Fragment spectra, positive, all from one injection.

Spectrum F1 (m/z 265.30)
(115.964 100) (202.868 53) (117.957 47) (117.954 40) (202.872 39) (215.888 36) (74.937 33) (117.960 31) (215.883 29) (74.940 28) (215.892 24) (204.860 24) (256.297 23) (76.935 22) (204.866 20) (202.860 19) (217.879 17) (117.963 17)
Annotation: No annotation. Retention 32.6 min.

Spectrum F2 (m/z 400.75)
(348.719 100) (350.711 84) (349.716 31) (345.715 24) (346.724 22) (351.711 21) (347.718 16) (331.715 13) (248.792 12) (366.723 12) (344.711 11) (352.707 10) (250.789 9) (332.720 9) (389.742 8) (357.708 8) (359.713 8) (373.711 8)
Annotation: Reads as inorganic or metal-containing ion. Confidence 0.80. Retention 32.6 min.

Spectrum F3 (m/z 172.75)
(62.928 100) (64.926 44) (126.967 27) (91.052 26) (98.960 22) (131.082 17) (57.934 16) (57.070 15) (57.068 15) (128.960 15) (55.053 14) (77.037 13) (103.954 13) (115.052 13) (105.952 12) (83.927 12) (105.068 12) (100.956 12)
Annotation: Not annotated. Retention 32.6 min.

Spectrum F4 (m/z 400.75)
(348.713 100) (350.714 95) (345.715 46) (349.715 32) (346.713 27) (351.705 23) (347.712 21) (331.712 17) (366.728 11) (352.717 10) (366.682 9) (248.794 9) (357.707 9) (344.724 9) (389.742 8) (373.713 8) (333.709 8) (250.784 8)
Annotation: Reads as inorganic or metal-containing ion. Confidence 0.80. Retention 32.6 min.

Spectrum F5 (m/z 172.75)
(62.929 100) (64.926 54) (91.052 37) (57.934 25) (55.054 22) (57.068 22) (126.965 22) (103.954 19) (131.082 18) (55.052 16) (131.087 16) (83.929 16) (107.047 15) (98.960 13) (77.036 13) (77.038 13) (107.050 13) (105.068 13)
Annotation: Not annotated. Retention 32.6 min.

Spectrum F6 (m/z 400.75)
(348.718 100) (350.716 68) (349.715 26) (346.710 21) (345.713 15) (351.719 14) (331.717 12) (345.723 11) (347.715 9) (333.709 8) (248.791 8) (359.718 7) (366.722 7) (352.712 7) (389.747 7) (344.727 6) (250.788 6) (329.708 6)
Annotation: Reads as inorganic or metal-containing ion. Confidence 0.80. Retention 32.6 min.

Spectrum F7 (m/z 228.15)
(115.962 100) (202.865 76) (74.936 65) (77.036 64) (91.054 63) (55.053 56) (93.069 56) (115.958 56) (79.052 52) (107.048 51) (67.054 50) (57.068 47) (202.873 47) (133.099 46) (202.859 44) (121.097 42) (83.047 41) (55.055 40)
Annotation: Small ions: 121.097 C4H13N2O2+. Retention 32.6 min.

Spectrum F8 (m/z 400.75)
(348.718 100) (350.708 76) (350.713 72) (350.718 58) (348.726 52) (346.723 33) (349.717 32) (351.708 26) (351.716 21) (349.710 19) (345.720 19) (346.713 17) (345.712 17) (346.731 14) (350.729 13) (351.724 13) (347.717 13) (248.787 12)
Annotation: Reads as inorganic or metal-containing ion. Confidence 0.80. Retention 32.6 min.

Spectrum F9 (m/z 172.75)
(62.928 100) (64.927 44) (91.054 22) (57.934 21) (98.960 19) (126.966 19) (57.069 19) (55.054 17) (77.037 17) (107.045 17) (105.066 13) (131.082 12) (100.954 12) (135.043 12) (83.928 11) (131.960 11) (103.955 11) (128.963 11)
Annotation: No annotation. Retention 32.6 min.

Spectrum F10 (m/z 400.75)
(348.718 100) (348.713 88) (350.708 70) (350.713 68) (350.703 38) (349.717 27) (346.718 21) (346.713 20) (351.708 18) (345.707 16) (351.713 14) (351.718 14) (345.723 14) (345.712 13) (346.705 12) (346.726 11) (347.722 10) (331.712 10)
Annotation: Reads as inorganic or metal-containing ion. A better scan would help confirm this. Confidence 0.78. Retention 32.6 min.

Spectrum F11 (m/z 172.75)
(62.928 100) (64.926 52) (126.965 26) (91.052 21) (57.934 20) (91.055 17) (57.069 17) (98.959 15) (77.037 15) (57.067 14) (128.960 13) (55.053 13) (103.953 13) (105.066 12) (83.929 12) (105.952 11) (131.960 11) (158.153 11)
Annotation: Unassigned. Retention 32.6 min.

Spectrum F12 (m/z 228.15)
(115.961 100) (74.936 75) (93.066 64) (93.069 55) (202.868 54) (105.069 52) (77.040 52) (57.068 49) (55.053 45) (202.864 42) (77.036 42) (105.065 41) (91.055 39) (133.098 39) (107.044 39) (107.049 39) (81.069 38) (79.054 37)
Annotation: Unassigned. Retention 32.6 min.

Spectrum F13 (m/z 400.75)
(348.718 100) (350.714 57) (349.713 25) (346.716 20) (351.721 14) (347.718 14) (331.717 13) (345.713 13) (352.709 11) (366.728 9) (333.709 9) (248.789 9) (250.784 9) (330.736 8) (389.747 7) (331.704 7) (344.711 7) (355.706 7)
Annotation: Reads as inorganic or metal-containing ion. Confidence 0.80. Retention 32.6 min.

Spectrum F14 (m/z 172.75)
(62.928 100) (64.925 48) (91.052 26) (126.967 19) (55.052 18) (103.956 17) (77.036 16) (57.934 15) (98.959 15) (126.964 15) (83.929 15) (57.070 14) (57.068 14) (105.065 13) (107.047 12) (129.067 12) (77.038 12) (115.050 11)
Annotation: No annotation. Retention 32.6 min.

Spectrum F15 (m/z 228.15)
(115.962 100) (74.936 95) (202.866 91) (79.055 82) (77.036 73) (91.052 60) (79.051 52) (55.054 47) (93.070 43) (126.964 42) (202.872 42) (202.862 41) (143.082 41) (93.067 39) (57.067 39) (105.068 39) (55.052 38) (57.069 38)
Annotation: Small ions: 93.070 C7H9+, 55.054 C4H7+. Retention 32.6 min.

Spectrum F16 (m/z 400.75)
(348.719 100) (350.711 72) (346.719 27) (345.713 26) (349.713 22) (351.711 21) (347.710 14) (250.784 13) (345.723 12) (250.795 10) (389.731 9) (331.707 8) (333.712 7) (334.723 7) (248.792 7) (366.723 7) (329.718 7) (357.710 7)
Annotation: Reads as inorganic or metal-containing ion. Confidence 0.80. Retention 32.7 min.

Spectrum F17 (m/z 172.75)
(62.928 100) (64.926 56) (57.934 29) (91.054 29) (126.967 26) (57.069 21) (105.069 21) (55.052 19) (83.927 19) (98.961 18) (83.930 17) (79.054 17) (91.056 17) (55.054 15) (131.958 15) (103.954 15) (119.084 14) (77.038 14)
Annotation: Unassigned. Retention 32.7 min.

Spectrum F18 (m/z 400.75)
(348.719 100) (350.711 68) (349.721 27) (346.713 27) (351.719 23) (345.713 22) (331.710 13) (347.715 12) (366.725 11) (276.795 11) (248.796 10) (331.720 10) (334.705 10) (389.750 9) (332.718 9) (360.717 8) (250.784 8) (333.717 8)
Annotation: Reads as inorganic or metal-containing ion. Confidence 0.80. Retention 32.7 min.

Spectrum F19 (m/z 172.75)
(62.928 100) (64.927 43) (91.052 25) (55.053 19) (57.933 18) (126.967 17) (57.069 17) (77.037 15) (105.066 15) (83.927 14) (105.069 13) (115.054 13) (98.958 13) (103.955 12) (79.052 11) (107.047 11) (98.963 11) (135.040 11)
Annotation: Unknown. Retention 32.7 min.

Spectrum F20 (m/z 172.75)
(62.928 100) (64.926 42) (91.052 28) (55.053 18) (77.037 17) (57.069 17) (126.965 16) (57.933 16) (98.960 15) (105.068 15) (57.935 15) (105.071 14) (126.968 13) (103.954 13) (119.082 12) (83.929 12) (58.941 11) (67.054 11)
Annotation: Unknown. Retention 32.7 min.

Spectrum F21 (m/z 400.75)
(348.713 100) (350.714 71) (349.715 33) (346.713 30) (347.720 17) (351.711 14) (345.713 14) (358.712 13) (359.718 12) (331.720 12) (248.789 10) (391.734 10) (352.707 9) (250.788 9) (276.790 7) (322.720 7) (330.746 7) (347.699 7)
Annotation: Reads as inorganic or metal-containing ion. A better scan would help confirm this. Confidence 0.78. Retention 32.7 min.

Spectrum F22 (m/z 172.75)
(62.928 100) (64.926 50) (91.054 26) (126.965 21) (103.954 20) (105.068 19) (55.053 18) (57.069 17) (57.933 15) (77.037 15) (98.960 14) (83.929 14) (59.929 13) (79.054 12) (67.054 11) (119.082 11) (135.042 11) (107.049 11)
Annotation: Not annotated. Retention 32.7 min.

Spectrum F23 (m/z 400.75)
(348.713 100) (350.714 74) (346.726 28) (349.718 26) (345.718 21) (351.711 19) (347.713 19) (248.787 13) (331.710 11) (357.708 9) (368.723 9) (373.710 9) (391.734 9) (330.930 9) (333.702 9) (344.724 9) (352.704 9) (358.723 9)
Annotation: Reads as inorganic or metal-containing ion. Confidence 0.80. Retention 32.7 min.

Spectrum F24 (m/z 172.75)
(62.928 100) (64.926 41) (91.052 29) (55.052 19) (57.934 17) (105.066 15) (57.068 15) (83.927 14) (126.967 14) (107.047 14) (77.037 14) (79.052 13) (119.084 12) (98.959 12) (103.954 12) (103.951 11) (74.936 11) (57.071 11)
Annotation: No annotation. Retention 32.7 min.

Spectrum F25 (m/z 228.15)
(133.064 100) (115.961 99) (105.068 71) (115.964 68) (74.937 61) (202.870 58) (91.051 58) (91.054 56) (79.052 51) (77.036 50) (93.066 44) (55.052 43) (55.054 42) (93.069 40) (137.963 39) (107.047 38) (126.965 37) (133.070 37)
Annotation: Small ions: 55.054 C4H7+. Retention 32.7 min.

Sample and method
Species named by the depositors: Water
This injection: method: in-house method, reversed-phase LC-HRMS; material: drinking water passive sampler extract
Tags: Network
Accession: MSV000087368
